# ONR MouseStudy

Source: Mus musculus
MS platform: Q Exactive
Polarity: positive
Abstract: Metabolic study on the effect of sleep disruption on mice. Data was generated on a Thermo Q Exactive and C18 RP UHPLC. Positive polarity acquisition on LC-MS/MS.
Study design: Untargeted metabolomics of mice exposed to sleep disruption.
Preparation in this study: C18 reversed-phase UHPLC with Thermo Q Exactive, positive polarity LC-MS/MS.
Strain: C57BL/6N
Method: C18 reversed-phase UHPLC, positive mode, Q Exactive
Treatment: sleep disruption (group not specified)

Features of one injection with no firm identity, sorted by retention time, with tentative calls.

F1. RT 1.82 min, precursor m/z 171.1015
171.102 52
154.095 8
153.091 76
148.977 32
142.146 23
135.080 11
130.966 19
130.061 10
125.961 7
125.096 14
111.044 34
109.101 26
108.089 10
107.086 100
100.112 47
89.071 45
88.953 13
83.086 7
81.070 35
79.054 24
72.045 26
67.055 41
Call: Ion C9H15O3+, likely [M+H]+ of C9H14O3; structure open.
Annotated peaks: m/z 171.102 C9H15O3+ precursor | m/z 153.091 C9H13O2+ loss of H2O | m/z 135.080 C9H11O+ loss of 2 H2O | m/z 125.096 C8H13O+ loss of CH2O2 | m/z 111.044 C6H7O2+ loss of C3H8O | m/z 109.101 C8H13+ loss of CH2O3 | m/z 107.086 C8H11+ loss of CH2O2 + H2O | m/z 83.086 C6H11+ loss of C3H4O3 | m/z 81.070 C6H9+ loss of C3H6O3 | m/z 79.054 C6H7+ loss of C3H8O3 | m/z 67.055 C5H7+ loss of C4H8O3

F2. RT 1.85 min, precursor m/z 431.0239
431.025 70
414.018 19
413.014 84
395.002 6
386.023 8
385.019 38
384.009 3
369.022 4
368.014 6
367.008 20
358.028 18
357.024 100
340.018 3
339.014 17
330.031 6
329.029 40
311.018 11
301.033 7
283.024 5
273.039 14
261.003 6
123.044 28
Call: Tentative composition C19H11O12+.
Annotated peaks: m/z 431.025 C19H11O12+ precursor | m/z 357.024 C17H9O9+ loss of C2H2O3 | m/z 329.029 C16H9O8+ loss of C3H2O4 | m/z 301.033 C15H9O7+ loss of C4H2O5

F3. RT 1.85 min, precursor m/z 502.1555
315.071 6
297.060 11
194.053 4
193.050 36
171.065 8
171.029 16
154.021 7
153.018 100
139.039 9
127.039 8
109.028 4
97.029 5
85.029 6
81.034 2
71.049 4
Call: Tentatively COc1cc(OC2OC(COC(=O)c3cc(O)c(O)c(O)c3)C(O)C(O)C2O)cc(OC)c1O or a related isomer (C21H24O13, [M+NH4]+).
Annotated peaks: m/z 315.071 C13H15O9+ loss of C8H13NO4 | m/z 297.060 C13H13O8+ | m/z 193.050 C10H9O4+ | m/z 171.065 C8H11O4+ | m/z 171.029 C7H7O5+ | m/z 153.018 C7H5O4+ | m/z 139.039 C7H7O3+ | m/z 127.039 C6H7O3+ | m/z 109.028 C6H5O2+ | m/z 97.029 C5H5O2+ | m/z 85.029 C4H5O2+
Candidates for C21H24O13 [M+NH4]+, with the chance of each: COc1cc(OC2OC(COC(=O)c3cc(O)c(O)c(O)c3)C(O)C(O)C2O)cc(O)c1OC (8%) | COc1cc(OC2OC(COC(=O)c3cc(O)c(O)c(O)c3)C(O)C(O)C2O)cc(OC)c1O (3%) | none of these (89%)

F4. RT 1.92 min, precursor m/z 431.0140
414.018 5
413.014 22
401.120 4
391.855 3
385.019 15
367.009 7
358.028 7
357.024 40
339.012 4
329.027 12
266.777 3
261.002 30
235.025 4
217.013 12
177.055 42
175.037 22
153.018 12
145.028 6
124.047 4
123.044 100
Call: Ranked ion formulas (unconfirmed): C19H12O10P+ (score 0.10, explains 77%).

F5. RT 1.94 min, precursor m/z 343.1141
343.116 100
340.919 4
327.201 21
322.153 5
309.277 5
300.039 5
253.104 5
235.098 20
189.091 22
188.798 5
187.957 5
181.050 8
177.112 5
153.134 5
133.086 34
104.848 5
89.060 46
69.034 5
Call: Tentative composition C17H20NaO6+. Another ion of the same compound would help confirm this.
Annotated peaks: m/z 343.116 C17H20NaO6+ precursor | m/z 235.098 C13H15O4+ loss of C4H5NaO2 | m/z 189.091 C12H13O2+ loss of C5H7NaO4 | m/z 181.050 C9H9O4+ loss of C8H11NaO2 | m/z 133.086 C6H13O3+ | m/z 89.060 C4H9O2+ | m/z 69.034 C4H5O+

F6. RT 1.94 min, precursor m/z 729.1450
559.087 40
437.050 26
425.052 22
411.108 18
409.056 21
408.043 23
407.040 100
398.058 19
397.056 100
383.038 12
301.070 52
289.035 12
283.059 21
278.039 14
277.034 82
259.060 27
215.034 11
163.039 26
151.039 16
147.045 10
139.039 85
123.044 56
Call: Ranked ion formulas (unconfirmed): C37H29O16+ (score 0.67, explains 97%). The first would be C37H28O16 as [M+H]+. Assuming C37H29O16+: main product ions: 559.087 C29H19O12+, 437.050 C22H13O10+, 425.052 C21H13O10+, 411.108 C22H19O8+, 409.056 C21H13O9+, 407.040 C21H11O9+, 397.056 C20H13O9+, 383.038 C19H11O9+, 301.070 C16H13O6+, 289.035 C14H9O7+, 283.059 C16H11O5+, 277.034 C13H9O7+, 259.060 C14H11O5+, 215.034 C12H7O4+, 163.039 C9H7O3+, 151.039 C8H7O3+, 147.045 C9H7O2+, 139.039 C7H7O3+, 123.044 C7H7O2+.

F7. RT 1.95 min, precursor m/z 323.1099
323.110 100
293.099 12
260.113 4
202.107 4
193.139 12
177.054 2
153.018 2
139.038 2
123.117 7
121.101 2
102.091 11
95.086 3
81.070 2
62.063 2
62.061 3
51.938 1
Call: Tentative composition C14H20NaO7+. Another ion of the same compound would help confirm this.

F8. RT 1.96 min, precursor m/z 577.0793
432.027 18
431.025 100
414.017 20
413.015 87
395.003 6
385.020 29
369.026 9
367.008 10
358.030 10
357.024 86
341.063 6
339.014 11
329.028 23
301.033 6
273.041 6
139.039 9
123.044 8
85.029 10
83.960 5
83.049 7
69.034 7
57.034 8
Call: Low-mass fragments fit 85.029 C4H5O2+, 83.049 C5H7O+, 69.034 C4H5O+, 57.034 C3H5O+.

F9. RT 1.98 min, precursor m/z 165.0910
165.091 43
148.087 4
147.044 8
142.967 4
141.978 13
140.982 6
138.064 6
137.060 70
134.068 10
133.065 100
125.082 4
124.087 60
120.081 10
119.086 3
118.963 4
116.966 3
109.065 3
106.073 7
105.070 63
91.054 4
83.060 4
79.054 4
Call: Ranked ion formulas (unconfirmed): C10H13O2+ (score 0.82, explains 47%). Assuming C10H13O2+: fragments: 137.060 C8H9O2+, 133.065 C9H9O+, 105.070 C8H9+. Precursor loses C2H4 to 137.060, CH4O to 133.065, C2H4O2 to 105.070.

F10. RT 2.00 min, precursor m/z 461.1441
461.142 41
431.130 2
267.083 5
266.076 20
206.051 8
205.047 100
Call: Ion C21H26NaO10+, likely [M+Na]+ of C21H26O10; structure open.
Annotated peaks: m/z 461.142 C21H26NaO10+ precursor | m/z 267.083 C11H16NaO6+ loss of C10H10O4 | m/z 266.076 C11H15NaO6+• | m/z 205.047 C9H10NaO4+
Candidates for C21H26O10 [M+Na]+, with the chance of each: COc1cc(C(=O)C(CO)Oc2c(OC)cc(C(O)C(O)CO)cc2OC)ccc1O (in silico) (23%) | none of these (77%)

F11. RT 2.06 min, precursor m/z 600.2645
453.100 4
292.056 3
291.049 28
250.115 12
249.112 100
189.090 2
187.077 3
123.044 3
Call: Tentative composition C28H42NO13+. Another ion of the same compound would help confirm this.
Annotated peaks: m/z 291.049 C14H11O7+ | m/z 249.112 C14H17O4+

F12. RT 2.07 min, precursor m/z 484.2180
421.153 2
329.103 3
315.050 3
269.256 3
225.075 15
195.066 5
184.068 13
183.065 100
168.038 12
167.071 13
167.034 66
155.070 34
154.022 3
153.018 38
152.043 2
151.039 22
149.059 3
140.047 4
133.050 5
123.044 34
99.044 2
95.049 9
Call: Low-mass fragments fit 167.071 C9H11O3+, 95.049 C6H7O+.

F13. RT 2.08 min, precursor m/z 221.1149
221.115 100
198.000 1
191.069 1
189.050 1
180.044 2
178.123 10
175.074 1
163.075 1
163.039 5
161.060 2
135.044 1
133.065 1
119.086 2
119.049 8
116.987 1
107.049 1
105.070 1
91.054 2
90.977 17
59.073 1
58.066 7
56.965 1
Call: The ion is C11H18NaO3+. Another ion of the same compound would help confirm this.

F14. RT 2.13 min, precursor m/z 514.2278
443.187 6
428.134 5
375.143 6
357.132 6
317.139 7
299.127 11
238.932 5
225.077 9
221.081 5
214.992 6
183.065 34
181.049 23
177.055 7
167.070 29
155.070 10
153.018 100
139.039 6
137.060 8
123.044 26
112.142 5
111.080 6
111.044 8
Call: Tentative composition C24H36NO11+.
Annotated peaks: m/z 317.139 C18H21O5+ loss of C6H15NO6 | m/z 225.077 C11H13O5+ | m/z 221.081 C12H13O4+ | m/z 183.065 C9H11O4+ | m/z 181.049 C9H9O4+ | m/z 177.055 C10H9O3+ | m/z 167.070 C9H11O3+ | m/z 155.070 C8H11O3+ | m/z 153.018 C7H5O4+ | m/z 139.039 C7H7O3+ | m/z 137.060 C8H9O2+ | m/z 123.044 C7H7O2+ | m/z 111.080 C7H11O+ | m/z 111.044 C6H7O2+

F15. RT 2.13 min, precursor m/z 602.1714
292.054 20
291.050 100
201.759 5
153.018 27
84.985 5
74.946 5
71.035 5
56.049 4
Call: Tentative composition C25H32NO16+.
Annotated peaks: m/z 291.050 C14H11O7+ | m/z 153.018 C7H5O4+

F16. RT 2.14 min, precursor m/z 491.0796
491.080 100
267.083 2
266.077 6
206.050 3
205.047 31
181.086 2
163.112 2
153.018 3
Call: Ranked ion formulas (unconfirmed): C18H23N2O10S2+ (score 0.13, explains 100%).

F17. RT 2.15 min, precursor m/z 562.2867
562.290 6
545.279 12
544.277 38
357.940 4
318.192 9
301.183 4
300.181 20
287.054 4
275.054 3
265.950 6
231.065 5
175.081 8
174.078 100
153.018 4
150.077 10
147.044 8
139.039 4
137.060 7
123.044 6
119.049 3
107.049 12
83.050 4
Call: Precursor loses H2O to 544.277. Low-mass fragments fit 123.044 C7H7O2+.

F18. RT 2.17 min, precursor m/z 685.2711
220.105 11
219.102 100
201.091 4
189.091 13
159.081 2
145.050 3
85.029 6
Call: Tentatively COc1cc(C2c3cc(O)c(OC)cc3CC(CO)C2COC2OC(CO)C(O)C(O)C2OC2OC(CO)C(O)C(O)C2O)ccc1O or a related isomer (C32H44O16, [M+H]+). Likely class: Lignan glycosides.
Annotated peaks: m/z 219.102 C13H15O3+ | m/z 189.091 C12H13O2+ | m/z 85.029 C4H5O2+
Candidates for C32H44O16 [M+H]+, with the chance of each: COc1cc(C2c3cc(O)c(OC)cc3CC(CO)C2COC2OC(CO)C(O)C(O)C2OC2OC(CO)C(O)C(O)C2O)ccc1O (15%) | none of these (85%)

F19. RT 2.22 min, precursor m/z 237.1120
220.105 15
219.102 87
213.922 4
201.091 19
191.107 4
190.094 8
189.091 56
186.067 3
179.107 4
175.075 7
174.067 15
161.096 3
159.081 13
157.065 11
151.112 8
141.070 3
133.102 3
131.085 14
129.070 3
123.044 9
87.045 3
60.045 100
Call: Ion C13H17O4+, likely [M+H]+ of C13H16O4; structure open.
Annotated peaks: m/z 219.102 C13H15O3+ loss of H2O | m/z 201.091 C13H13O2+ loss of 2 H2O | m/z 189.091 C12H13O2+ loss of CH4O2 | m/z 175.075 C11H11O2+ loss of C2H6O2 | m/z 174.067 C11H10O2+• | m/z 159.081 C11H11O+ loss of C2H6O3 | m/z 157.065 C11H9O+ loss of C2H8O3 | m/z 151.112 C10H15O+ loss of C3H2O3 | m/z 131.085 C10H11+ loss of C3H6O4 | m/z 123.044 C7H7O2+ loss of C6H10O2
Candidates for C13H16O4 [M+H]+, with the chance of each: COc1cc(C2OCC3COCC32)ccc1O (34%) | COc1cc(C23COCC2COC3)ccc1O (14%) | none of these (52%)

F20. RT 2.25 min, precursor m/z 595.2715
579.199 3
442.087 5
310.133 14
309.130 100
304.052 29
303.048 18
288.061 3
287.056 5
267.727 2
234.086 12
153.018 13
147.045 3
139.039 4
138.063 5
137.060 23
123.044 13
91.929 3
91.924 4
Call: Ion C28H44NaO12+, likely [2M+Na]+ of C14H22O6; structure open. Another ion of the same compound would help confirm this.
Annotated peaks: m/z 309.130 C14H22NaO6+ | m/z 287.056 C15H11O6+ | m/z 234.086 C11H15NaO4+• | m/z 153.018 C7H5O4+ | m/z 139.039 C7H7O3+ | m/z 137.060 C8H9O2+ | m/z 123.044 C7H7O2+

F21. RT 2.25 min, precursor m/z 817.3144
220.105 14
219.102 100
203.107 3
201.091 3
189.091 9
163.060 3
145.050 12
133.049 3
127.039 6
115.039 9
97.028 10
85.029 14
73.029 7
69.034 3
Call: Tentative composition C37H53O20+.
Annotated peaks: m/z 219.102 C13H15O3+ | m/z 189.091 C12H13O2+ | m/z 145.050 C6H9O4+ | m/z 127.039 C6H7O3+ | m/z 115.039 C5H7O3+ | m/z 97.028 C5H5O2+ | m/z 85.029 C4H5O2+ | m/z 73.029 C3H5O2+

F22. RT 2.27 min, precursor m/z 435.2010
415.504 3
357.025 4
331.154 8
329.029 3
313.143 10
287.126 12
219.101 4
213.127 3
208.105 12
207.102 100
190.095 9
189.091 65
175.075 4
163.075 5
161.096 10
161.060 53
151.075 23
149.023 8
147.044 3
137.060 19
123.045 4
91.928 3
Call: Ion C23H31O8+, likely [M+H]+ of C23H30O8; structure open.
Annotated peaks: m/z 331.154 C19H23O5+ loss of C4H8O3 | m/z 313.143 C19H21O4+ loss of C4H10O4 | m/z 207.102 C12H15O3+ | m/z 189.091 C12H13O2+ | m/z 163.075 C10H11O2+ | m/z 161.096 C11H13O+ | m/z 161.060 C10H9O2+ | m/z 151.075 C9H11O2+ | m/z 149.023 C8H5O3+ | m/z 137.060 C8H9O2+
Candidates for C23H30O8 [M+H]+, with the chance of each: COc1cc(C2Oc3c(OC)cc(CCCO)cc3C2CO)ccc1OC(CO)CO (26%) | COc1cc(C2Oc3c(OC)cc(CCCO)cc3C2CO)ccc1OC(O)CCO (5%) | none of these (69%)
